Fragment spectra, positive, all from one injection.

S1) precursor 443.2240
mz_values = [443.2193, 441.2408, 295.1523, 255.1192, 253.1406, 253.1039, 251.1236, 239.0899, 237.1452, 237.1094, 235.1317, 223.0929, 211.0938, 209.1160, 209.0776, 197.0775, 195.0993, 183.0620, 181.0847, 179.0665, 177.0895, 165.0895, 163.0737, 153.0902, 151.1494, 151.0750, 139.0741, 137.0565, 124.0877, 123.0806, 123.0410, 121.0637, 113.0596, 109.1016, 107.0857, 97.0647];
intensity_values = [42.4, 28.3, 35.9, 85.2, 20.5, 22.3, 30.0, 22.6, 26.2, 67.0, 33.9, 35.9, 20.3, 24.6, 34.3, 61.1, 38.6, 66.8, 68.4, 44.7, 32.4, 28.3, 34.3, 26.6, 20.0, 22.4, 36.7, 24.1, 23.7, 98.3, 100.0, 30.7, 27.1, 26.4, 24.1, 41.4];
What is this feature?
Likely formula C20H36O9 ([M+Na]+, ion C20H36NaO9+). (p = 0.70). Eluted at 10.4 min.
Peaks: m/z 443.2193 C20H36NaO9+ (precursor); m/z 255.1192 C11H20NaO5+; m/z 253.1039 C11H18NaO5+; m/z 251.1236 C12H20NaO4+; m/z 239.0899 C12H15O5+; m/z 237.1452 C12H22NaO3+; m/z 235.1317 C14H19O3+; m/z 223.0929 C10H16NaO4+; m/z 211.0938 C9H16NaO4+; m/z 209.1160 C12H17O3+; m/z 209.0776 C9H14NaO4+; m/z 197.0775 C8H14NaO4+; m/z 195.0993 C11H15O3+; m/z 183.0620 C7H12NaO4+; m/z 181.0847 C10H13O3+; m/z 179.0665 C8H12NaO3+; m/z 177.0895 C11H13O2+; m/z 165.0895 C10H13O2+; m/z 163.0737 C10H11O2+; m/z 153.0902 C9H13O2+; m/z 151.0750 C9H11O2+; m/z 139.0741 C8H11O2+; m/z 137.0565 C6H10NaO2+; m/z 123.0806 C8H11O+; m/z 121.0637 C8H9O+; m/z 113.0596 C6H9O2+; m/z 107.0857 C8H11+; m/z 97.0647 C6H9O+

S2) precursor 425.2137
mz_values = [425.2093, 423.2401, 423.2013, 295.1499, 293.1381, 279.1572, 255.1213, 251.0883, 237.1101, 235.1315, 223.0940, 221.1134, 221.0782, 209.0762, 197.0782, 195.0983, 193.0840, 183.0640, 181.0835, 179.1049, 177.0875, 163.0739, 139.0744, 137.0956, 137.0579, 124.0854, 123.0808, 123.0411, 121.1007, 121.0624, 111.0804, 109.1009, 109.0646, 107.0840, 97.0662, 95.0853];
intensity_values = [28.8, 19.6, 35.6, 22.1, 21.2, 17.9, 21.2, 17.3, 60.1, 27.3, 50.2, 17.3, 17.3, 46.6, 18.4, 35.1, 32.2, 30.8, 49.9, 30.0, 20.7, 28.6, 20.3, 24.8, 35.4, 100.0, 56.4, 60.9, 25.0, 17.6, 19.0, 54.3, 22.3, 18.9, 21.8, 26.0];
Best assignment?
Tentative composition C20H34NaO8+. A better scan would help confirm this. (p = 0.64). Eluted at 10.6 min.
Peaks: m/z 425.2093 C20H34NaO8+ (precursor); m/z 295.1499 C14H24NaO5+; m/z 279.1572 C16H23O4+; m/z 255.1213 C13H19O5+; m/z 251.0883 C11H16NaO5+; m/z 237.1101 C13H17O4+; m/z 235.1315 C14H19O3+; m/z 221.1134 C11H18NaO3+; m/z 209.0762 C9H14NaO4+; m/z 197.0782 C8H14NaO4+; m/z 195.0983 C9H16NaO3+; m/z 193.0840 C11H13O3+; m/z 183.0640 C9H11O4+; m/z 181.0835 C8H14NaO3+; m/z 179.1049 C11H15O2+; m/z 177.0875 C9H14NaO2+; m/z 163.0739 C10H11O2+; m/z 139.0744 C8H11O2+; m/z 137.0956 C9H13O+; m/z 137.0579 C8H9O2+; m/z 121.1007 C9H13+; m/z 121.0624 C6H10NaO+; m/z 111.0804 C7H11O+; m/z 109.1009 C8H13+; m/z 109.0646 C7H9O+; m/z 107.0840 C8H11+; m/z 95.0853 C7H11+

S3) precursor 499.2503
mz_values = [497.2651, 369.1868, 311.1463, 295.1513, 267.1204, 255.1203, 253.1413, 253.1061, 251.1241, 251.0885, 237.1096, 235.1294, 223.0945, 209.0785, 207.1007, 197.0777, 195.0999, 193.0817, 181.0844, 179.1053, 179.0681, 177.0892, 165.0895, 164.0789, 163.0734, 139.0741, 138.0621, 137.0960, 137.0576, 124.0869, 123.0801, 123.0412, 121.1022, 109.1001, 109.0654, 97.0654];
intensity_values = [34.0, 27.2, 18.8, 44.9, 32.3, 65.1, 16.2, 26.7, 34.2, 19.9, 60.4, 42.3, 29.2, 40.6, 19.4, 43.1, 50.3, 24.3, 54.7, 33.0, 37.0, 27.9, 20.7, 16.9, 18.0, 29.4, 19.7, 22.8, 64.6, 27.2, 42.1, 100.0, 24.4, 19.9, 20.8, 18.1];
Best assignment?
Fragments with one fitting formula: 137.0960 C9H13O+, 123.0801 C8H11O+, 109.1001 C8H13+. No confident formula. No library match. Eluted at 10.5 min.

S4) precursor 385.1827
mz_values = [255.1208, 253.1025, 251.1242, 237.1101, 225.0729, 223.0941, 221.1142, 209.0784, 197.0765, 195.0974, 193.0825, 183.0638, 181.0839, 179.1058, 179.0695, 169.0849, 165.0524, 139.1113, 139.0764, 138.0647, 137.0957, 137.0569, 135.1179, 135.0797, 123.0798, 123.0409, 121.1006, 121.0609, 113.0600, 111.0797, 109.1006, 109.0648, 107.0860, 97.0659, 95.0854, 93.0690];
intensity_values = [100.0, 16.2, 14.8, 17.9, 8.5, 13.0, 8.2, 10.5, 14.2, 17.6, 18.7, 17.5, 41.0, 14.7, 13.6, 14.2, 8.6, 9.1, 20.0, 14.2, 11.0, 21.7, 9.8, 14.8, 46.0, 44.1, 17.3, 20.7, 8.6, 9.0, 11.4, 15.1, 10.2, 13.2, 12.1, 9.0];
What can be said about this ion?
Fragments with one fitting formula: 139.1113 C9H15O+, 138.0647 C6H8N3O+, 137.0957 C9H13O+, 121.1006 C9H13+, 113.0600 C6H9O2+, 109.1006 C8H13+, 109.0648 C7H9O+, 95.0854 C7H11+, 93.0690 C7H9+. No confident formula. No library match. Eluted at 10.4 min.

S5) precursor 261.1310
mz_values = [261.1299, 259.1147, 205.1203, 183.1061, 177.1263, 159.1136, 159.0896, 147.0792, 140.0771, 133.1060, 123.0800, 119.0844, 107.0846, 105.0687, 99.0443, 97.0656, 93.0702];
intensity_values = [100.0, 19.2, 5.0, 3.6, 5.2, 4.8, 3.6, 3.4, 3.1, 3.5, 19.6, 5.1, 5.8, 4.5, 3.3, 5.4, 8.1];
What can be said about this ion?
Tentative composition C12H21O6+. A better scan would help confirm this. Eluted at 10.9 min.

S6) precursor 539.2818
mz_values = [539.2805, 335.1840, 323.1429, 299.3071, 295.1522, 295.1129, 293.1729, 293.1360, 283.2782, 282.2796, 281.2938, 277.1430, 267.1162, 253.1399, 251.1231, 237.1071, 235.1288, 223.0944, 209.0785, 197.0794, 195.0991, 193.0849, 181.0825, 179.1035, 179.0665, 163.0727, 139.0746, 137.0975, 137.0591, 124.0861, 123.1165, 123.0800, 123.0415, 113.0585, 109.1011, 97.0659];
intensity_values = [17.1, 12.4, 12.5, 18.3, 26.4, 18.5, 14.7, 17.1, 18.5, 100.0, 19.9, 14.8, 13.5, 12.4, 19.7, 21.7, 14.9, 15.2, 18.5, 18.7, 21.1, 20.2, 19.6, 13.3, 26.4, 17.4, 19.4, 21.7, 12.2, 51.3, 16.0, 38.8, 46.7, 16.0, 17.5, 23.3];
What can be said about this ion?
Fragments with one fitting formula: 123.1165 C9H15+, 123.0800 C8H11O+, 109.1011 C8H13+. No confident formula. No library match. Eluted at 10.8 min.

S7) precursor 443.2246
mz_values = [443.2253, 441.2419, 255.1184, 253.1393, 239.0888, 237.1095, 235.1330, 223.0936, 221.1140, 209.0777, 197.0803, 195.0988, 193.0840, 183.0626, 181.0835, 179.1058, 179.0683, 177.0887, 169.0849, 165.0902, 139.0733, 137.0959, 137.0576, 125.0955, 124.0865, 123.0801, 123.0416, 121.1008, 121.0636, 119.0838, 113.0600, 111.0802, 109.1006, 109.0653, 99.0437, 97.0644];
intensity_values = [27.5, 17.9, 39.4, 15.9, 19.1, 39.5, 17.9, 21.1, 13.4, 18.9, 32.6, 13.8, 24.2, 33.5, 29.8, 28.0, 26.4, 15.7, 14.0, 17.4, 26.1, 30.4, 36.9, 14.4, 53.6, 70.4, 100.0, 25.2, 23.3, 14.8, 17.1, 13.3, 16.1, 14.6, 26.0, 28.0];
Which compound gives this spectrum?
Fragments with one fitting formula: 137.0959 C9H13O+, 123.0801 C8H11O+, 121.1008 C9H13+, 113.0600 C6H9O2+, 111.0802 C7H11O+, 109.1006 C8H13+, 99.0437 C5H7O2+. No confident formula. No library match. Eluted at 10.7 min.

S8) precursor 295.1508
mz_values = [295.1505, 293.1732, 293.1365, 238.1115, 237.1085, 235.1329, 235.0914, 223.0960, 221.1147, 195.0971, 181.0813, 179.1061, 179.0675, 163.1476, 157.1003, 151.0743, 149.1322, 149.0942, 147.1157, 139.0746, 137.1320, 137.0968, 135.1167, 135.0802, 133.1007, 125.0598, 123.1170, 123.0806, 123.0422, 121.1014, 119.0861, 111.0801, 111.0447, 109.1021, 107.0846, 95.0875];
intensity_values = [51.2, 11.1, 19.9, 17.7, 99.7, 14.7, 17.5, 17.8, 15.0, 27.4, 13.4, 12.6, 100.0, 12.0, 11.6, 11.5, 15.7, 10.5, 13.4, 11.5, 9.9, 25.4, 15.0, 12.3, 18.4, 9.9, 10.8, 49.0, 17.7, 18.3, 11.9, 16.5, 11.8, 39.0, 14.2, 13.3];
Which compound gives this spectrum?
Tentative composition C14H24NaO5+. A better scan would help confirm this. (p = 0.68). Eluted at 10.4 min.
Peaks: m/z 295.1505 C14H24NaO5+ (precursor); m/z 237.1085 C11H18NaO4+ (loss of C3H6O); m/z 235.1329 C14H19O3+ (loss of H5NaO2); m/z 235.0914 C11H16NaO4+ (loss of C3H8O); m/z 195.0971 C9H16NaO3+; m/z 181.0813 C8H14NaO3+; m/z 179.1061 C11H15O2+; m/z 179.0675 C8H12NaO3+; m/z 163.1476 C12H19+; m/z 157.1003 C12H13+; m/z 151.0743 C9H11O2+; m/z 149.1322 C11H17+; m/z 149.0942 C10H13O+; m/z 147.1157 C11H15+; m/z 139.0746 C8H11O2+; m/z 137.1320 C10H17+; m/z 135.1167 C10H15+; m/z 135.0802 C9H11O+; m/z 133.1007 C10H13+; m/z 125.0598 C7H9O2+; m/z 123.1170 C9H15+; m/z 123.0806 C8H11O+; m/z 121.1014 C9H13+; m/z 111.0801 C7H11O+; m/z 107.0846 C8H11+

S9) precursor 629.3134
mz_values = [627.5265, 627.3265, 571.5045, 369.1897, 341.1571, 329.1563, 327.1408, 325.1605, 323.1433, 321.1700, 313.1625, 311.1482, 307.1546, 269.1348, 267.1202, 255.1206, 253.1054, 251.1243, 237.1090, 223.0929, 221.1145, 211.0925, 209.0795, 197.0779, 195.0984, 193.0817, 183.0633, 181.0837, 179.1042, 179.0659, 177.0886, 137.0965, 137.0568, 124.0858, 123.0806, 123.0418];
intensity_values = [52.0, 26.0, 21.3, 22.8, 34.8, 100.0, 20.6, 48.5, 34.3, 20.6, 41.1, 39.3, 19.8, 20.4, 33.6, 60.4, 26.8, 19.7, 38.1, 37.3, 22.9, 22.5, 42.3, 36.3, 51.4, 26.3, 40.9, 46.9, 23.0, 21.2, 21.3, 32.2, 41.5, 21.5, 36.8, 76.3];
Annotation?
Fragments with one fitting formula: 124.0858 C6H10N3+, 123.0806 C8H11O+. No confident formula. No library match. Eluted at 10.6 min.

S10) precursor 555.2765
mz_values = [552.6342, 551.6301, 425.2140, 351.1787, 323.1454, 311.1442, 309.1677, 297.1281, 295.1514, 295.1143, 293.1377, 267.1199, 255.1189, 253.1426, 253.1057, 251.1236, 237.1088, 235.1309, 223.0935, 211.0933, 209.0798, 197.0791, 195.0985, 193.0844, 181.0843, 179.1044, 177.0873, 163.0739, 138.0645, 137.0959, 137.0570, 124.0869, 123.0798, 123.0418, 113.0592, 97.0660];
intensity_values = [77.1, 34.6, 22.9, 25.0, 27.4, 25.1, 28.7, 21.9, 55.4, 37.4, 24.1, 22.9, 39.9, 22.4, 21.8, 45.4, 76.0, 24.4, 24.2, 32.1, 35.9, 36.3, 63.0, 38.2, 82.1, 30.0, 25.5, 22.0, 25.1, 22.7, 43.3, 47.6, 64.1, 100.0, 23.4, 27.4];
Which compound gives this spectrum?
Fragments with one fitting formula: 137.0959 C9H13O+. No confident formula. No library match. Eluted at 10.7 min.

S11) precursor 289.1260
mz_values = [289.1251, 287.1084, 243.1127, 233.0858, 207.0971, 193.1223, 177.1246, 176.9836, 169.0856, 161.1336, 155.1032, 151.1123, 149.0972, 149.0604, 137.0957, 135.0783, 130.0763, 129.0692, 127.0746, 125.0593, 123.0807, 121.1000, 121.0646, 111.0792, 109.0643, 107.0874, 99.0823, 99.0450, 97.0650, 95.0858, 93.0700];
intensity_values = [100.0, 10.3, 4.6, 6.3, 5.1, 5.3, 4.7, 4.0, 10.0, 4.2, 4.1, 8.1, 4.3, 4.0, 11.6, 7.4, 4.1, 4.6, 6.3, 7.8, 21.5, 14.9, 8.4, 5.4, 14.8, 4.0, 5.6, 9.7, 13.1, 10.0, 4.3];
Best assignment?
Tentative composition C13H21O7+. (p = 0.54). Eluted at 10.6 min.
Peaks: m/z 289.1251 C13H21O7+ (precursor); m/z 193.1223 C12H17O2+ (loss of CH4O5); m/z 169.0856 C9H13O3+; m/z 137.0957 C9H13O+; m/z 130.0763 C10H10+•; m/z 129.0692 C10H9+; m/z 127.0746 C7H11O2+; m/z 125.0593 C7H9O2+; m/z 123.0807 C8H11O+; m/z 121.1000 C9H13+; m/z 121.0646 C8H9O+; m/z 111.0792 C7H11O+; m/z 109.0643 C7H9O+; m/z 97.0650 C6H9O+; m/z 95.0858 C7H11+; m/z 93.0700 C7H9+

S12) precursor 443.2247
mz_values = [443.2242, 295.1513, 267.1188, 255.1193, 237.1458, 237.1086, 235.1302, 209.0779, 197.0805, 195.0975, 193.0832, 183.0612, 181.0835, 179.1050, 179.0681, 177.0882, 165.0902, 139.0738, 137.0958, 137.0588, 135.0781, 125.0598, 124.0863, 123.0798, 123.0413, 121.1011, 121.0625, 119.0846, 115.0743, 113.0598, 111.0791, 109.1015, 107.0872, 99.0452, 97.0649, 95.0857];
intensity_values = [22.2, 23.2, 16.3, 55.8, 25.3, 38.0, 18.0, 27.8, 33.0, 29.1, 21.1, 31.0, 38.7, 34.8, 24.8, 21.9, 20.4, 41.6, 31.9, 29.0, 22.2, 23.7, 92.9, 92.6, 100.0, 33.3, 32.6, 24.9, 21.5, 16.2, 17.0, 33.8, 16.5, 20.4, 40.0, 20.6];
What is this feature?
Tentative composition C22H35O9+. The call may need more than this one scan. (p = 0.57). Eluted at 10.8 min.
Peaks: m/z 443.2242 C22H35O9+ (precursor); m/z 295.1513 C16H23O5+; m/z 237.1458 C14H21O3+; m/z 235.1302 C14H19O3+; m/z 197.0805 C10H13O4+; m/z 179.1050 C11H15O2+; m/z 179.0681 C10H11O3+; m/z 165.0902 C10H13O2+; m/z 139.0738 C8H11O2+; m/z 137.0958 C9H13O+; m/z 137.0588 C8H9O2+; m/z 125.0598 C7H9O2+; m/z 123.0798 C8H11O+; m/z 121.1011 C9H13+; m/z 119.0846 C9H11+; m/z 115.0743 C6H11O2+; m/z 113.0598 C6H9O2+; m/z 111.0791 C7H11O+; m/z 109.1015 C8H13+; m/z 97.0649 C6H9O+; m/z 95.0857 C7H11+

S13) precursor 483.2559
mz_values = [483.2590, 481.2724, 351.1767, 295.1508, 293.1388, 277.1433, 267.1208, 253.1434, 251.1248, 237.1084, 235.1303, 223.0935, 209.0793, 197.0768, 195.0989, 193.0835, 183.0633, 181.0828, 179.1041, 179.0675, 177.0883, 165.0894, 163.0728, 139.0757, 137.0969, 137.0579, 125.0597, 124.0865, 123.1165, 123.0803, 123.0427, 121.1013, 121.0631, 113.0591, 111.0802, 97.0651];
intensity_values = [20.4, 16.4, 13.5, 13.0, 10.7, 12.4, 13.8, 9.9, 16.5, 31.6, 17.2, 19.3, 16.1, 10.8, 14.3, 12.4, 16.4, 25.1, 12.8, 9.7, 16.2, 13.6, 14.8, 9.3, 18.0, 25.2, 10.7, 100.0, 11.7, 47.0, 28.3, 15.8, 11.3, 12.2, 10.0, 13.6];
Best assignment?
Fragments with one fitting formula: 125.0597 C7H9O2+, 123.1165 C9H15+, 123.0803 C8H11O+, 121.1013 C9H13+, 111.0802 C7H11O+, 97.0651 C6H9O+. No confident formula. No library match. Eluted at 10.9 min.

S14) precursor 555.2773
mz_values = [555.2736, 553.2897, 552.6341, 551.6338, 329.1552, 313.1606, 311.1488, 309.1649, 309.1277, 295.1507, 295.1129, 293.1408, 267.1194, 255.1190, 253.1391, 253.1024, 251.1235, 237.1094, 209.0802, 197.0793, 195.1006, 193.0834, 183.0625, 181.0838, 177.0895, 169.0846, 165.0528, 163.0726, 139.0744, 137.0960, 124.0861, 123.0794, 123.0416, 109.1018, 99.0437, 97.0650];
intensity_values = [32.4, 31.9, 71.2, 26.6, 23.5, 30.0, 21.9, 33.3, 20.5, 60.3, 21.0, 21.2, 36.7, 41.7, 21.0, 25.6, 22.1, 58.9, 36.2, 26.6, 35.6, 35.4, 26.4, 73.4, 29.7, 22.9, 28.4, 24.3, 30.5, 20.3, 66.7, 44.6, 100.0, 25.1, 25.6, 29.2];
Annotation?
Fragments with one fitting formula: 137.0960 C9H13O+, 99.0437 C5H7O2+, 97.0650 C6H9O+. No confident formula. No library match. Eluted at 10.7 min.

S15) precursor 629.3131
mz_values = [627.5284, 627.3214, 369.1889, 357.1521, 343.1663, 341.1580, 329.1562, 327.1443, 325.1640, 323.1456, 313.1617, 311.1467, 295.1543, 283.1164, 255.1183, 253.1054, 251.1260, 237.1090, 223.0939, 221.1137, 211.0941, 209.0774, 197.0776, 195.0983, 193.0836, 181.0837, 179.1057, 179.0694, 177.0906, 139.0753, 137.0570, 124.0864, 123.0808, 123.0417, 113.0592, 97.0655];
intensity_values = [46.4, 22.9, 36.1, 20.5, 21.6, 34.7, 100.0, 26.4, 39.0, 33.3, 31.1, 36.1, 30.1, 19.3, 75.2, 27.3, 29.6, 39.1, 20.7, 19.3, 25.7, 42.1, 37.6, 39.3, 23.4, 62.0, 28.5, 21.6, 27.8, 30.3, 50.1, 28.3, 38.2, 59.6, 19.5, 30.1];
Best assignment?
Fragments with one fitting formula: 139.0753 C8H11O2+. No confident formula. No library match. Eluted at 10.8 min.

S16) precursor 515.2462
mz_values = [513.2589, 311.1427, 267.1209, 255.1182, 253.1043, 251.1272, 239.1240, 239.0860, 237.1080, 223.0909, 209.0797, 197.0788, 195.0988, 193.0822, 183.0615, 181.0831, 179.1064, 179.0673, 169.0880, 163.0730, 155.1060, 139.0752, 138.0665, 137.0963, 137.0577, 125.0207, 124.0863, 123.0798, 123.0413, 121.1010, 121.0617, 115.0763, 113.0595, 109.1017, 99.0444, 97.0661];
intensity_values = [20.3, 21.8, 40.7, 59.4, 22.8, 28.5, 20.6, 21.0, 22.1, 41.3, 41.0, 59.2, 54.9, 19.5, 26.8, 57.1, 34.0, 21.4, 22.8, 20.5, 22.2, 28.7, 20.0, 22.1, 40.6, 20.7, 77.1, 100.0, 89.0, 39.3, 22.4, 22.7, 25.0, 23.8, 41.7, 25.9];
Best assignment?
Fragments with one fitting formula: 155.1060 C9H15O2+, 121.1010 C9H13+, 113.0595 C6H9O2+, 99.0444 C5H7O2+. No confident formula. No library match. Eluted at 10.9 min.

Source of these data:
Organism: Homo sapiens
Mass spectrometer: maXis
Extract: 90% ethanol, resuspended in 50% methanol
Material: feces (swab extract)
Method: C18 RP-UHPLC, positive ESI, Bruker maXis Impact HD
Project: feeding study
